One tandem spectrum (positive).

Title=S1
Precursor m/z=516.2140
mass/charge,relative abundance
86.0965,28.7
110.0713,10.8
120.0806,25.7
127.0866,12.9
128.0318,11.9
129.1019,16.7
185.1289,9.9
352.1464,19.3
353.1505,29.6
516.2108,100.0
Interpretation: Small ions: 127.0866 C6H11N2O+, 120.0806 C8H10N+, 86.0965 C5H12N+. Often a marker: 120.0806 (phenylalanine immonium), 86.0965 (leucine or isoleucine immonium); isomers are possible. Retention 134 s.

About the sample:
Source: Homo sapiens
MS platform: Q Exactive
This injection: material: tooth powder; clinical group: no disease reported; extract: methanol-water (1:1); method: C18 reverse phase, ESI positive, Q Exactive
Dataset: phase2 1000 teeth
